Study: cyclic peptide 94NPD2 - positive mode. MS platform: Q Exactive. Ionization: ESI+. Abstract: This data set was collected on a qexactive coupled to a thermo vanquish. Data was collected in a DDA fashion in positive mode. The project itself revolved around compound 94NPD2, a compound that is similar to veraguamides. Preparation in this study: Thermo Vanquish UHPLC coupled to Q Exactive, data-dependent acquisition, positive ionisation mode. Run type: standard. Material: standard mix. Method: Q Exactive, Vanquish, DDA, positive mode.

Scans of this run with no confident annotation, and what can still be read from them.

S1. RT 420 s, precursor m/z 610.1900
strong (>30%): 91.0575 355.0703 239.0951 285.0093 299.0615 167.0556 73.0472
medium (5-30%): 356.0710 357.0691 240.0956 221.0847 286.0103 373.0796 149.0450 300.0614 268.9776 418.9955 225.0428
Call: Reads as siloxane background ion.

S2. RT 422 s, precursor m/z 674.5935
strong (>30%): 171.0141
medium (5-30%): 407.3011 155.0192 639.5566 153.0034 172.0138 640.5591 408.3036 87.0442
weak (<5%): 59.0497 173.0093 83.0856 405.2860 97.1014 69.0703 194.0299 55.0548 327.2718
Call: Neutral losses: H2O + NH3 to 639.5566. Small ions: 87.0442 C4H7O2+.

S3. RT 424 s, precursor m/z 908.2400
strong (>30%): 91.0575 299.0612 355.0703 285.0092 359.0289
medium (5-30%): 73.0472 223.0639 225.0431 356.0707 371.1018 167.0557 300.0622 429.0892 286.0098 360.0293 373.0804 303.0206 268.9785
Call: Reads as siloxane background ion.

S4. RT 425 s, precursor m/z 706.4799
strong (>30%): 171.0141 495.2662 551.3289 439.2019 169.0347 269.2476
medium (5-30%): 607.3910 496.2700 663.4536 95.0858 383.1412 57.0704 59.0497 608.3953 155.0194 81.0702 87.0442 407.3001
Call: Small ions: 95.0858 C7H11+, 87.0442 C4H7O2+, 81.0702 C6H9+, 59.0497 C3H7O+, 57.0704 C4H9+.

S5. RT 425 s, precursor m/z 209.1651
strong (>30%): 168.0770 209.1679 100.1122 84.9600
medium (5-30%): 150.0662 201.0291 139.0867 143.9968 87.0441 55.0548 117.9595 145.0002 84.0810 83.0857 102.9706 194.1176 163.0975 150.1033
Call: Small ions: 100.1122 C6H14N+, 84.0810 C5H10N+, 83.0857 C6H11+, 55.0548 C4H7+.

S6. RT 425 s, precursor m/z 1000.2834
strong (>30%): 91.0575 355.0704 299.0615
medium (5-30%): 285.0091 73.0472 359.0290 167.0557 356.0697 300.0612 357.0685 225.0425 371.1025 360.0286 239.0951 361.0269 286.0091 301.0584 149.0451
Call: Reads as siloxane background ion.

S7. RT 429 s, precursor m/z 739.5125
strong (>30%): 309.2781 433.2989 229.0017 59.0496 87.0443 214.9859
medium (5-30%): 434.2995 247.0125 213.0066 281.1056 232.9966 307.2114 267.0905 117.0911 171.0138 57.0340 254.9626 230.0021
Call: Small ions: 87.0443 C4H7O2+, 59.0496 C3H7O+, 57.0340 C3H5O+.

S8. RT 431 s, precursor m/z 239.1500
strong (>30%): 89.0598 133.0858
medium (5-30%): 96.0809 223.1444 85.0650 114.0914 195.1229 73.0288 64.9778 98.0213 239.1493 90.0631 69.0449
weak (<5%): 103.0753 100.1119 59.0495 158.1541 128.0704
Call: [M+H]+ of C10H22O6, probably pentaethylene glycol, OCCOCCOCCOCCOCCO. Likely class: Organooxygen compounds. A better scan would help confirm this.
Structure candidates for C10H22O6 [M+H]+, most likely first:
- pentaethylene glycol, OCCOCCOCCOCCOCCO: 0.75
- none of these: 0.25
Peak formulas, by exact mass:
- 73.0288: C3H5O2+
- 85.0650: C5H9O+
- 89.0598: C4H9O2+
- 133.0858: C6H13O3+
- 195.1229: C8H19O5+ (C2H4O lost)
- 239.1493: C10H23O6+ (precursor)

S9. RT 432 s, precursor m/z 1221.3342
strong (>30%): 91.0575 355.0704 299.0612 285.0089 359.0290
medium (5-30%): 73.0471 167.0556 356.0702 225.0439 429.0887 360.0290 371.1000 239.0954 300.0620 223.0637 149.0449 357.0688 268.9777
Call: Reads as siloxane background ion.

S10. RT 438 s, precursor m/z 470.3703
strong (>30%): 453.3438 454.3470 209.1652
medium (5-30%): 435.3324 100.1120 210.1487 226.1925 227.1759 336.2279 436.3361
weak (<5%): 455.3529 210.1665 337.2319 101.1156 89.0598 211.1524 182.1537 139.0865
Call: Tentatively O=C1CCCCC(=O)NCCCCCCNC(=O)CCCCC(=O)NCCCCCCN1 or a related isomer (C24H44N4O4, [M+NH4]+). Likely class: Lactams.
Structure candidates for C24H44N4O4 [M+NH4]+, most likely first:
- O=C1CCCCC(=O)NCCCCCCNC(=O)CCCCC(=O)NCCCCCCN1: 0.47
- none of these: 0.53
Peak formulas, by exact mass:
- 100.1120: C6H14N+
- 209.1652: C12H21N2O+
- 210.1487: C12H20NO2+
- 226.1925: C12H24N3O+
- 227.1759: C12H23N2O2+
- 435.3324: C24H43N4O3+ (H2O + NH3 lost)
- 453.3438: C24H45N4O4+ (NH3 lost)

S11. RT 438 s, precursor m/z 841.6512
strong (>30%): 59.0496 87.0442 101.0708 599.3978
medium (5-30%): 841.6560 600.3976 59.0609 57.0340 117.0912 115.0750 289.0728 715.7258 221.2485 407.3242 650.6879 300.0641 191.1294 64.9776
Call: Small ions: 101.0708 C4H9N2O+, 87.0442 C4H7O2+, 59.0609 C2H7N2+, 59.0496 C3H7O+, 57.0340 C3H5O+.

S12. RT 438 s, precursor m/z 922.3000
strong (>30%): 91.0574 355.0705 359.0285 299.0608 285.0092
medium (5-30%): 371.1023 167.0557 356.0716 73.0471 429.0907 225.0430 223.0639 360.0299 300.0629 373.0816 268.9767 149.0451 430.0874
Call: Reads as siloxane background ion.

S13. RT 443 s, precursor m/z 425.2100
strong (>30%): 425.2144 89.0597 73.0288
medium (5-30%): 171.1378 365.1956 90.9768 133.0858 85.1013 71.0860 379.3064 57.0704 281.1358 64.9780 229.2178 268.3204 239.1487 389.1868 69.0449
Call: Small ions: 89.0597 C4H9O2+, 85.1013 C6H13+, 73.0288 C3H5O2+, 71.0860 C5H11+, 69.0449 C3H5N2+, 57.0704 C4H9+. Ranked ion formulas (unconfirmed): C22H34O6P+ (71% of fragment height).

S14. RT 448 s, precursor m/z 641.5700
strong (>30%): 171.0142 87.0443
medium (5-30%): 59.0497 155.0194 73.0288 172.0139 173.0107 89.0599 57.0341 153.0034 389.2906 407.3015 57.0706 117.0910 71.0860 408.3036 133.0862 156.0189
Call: Small ions: 89.0599 C4H9O2+, 87.0443 C4H7O2+, 73.0288 C3H5O2+, 71.0860 C5H11+, 59.0497 C3H7O+, 57.0706 C4H9+, 57.0341 C3H5O+.

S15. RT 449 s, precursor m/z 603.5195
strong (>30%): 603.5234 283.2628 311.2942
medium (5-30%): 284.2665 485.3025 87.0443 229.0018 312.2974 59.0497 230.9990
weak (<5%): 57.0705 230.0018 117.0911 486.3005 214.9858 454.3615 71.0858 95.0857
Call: Ion formula probably C35H71O7+.
Peak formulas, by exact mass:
- 57.0705: C4H9+
- 59.0497: C3H7O+
- 71.0858: C5H11+
- 87.0443: C4H7O2+
- 95.0857: C7H11+
- 117.0911: C6H13O2+
- 283.2628: C18H35O2+
- 311.2942: C20H39O2+
- 603.5234: C35H71O7+ (precursor)

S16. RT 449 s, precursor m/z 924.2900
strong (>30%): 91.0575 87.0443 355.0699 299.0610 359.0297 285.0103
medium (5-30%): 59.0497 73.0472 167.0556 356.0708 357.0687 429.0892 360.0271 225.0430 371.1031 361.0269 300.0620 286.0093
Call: Reads as siloxane background ion.

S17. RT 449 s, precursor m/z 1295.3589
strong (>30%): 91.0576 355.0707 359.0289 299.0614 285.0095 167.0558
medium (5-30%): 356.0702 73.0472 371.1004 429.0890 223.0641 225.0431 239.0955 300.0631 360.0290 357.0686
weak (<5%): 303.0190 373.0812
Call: Reads as siloxane background ion.

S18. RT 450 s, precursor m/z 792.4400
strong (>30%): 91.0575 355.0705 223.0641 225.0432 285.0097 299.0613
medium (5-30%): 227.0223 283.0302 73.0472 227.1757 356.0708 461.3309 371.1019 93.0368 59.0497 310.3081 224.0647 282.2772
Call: Reads as siloxane background ion.

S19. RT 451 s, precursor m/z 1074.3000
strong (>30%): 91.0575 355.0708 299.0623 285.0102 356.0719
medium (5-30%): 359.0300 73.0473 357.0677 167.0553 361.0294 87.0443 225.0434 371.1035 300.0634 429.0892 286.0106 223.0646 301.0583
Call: Reads as siloxane background ion.

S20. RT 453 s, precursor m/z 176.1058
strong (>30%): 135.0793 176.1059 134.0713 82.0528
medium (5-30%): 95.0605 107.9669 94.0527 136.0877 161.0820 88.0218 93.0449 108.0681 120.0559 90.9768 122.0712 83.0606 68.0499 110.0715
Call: Ion formula probably C11H14NO+. The call may need more than this one scan.

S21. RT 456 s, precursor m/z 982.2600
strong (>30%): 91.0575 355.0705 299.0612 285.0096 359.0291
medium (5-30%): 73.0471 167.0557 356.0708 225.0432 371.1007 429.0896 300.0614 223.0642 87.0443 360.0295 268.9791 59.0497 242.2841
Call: Reads as siloxane background ion.

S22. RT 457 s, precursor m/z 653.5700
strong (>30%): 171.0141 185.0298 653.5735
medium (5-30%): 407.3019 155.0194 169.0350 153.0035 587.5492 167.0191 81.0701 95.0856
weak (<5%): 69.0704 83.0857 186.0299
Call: Small ions: 95.0856 C7H11+, 81.0701 C6H9+.

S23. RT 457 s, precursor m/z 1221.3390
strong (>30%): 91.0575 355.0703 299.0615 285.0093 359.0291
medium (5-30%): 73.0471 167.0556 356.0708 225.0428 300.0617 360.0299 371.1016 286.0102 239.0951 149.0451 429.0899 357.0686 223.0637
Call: Reads as siloxane background ion.

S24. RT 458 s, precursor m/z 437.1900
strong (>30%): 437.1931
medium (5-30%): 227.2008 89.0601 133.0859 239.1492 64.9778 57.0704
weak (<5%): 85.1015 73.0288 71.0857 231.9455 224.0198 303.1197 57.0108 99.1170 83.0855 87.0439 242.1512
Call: Small ions: 99.1170 C7H15+, 89.0601 C4H9O2+, 87.0439 C4H7O2+, 85.1015 C6H13+, 83.0855 C6H11+, 73.0288 C3H5O2+, 71.0857 C5H11+, 57.0704 C4H9+. Ranked ion formulas (unconfirmed): C21H29N2O8+ (83% of fragment height).

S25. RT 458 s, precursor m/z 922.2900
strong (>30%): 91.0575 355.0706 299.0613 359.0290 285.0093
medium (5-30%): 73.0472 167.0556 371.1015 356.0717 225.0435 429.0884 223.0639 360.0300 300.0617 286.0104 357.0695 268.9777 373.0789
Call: Reads as siloxane background ion.
